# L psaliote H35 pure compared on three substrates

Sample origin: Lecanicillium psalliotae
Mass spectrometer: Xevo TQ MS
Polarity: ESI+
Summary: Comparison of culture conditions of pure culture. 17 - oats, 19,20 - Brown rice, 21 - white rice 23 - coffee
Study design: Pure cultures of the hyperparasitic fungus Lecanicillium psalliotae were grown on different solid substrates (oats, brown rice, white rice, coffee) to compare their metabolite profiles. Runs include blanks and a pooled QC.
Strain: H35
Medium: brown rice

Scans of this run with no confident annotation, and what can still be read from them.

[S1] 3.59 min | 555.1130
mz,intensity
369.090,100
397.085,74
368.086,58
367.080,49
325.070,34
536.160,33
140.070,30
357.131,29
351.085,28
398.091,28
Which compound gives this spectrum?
Not annotated.

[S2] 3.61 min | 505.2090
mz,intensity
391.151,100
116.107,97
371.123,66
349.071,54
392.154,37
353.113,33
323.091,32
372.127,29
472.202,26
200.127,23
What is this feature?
Low-mass fragments fit 116.107 C6H14NO+.

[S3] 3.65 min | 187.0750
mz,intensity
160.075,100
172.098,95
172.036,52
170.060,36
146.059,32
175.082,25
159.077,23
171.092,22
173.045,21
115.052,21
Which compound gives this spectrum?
Unknown.

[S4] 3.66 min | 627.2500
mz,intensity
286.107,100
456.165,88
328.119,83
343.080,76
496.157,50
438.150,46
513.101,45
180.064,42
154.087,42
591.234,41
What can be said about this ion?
Low-mass fragments fit 154.087 C8H12NO2+.

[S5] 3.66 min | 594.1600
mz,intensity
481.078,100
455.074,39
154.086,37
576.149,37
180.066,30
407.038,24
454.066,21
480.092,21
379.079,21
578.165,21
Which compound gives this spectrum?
Losses from the precursor: H2O to 576.149. Low-mass fragments fit 154.086 C8H12NO2+.

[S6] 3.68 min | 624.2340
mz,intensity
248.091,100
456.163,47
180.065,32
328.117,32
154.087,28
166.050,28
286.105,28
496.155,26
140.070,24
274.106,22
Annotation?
Low-mass fragments fit 154.087 C8H12NO2+.

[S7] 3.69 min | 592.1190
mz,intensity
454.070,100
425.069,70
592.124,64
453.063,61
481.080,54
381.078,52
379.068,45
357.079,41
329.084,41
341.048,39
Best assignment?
Not annotated.

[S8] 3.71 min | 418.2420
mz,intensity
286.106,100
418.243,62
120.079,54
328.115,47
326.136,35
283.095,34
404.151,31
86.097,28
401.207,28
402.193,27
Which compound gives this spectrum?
Low-mass fragments fit 86.097 C5H12N+. Commonly read as 86.097 (leucine or isoleucine immonium), though other structures fit.
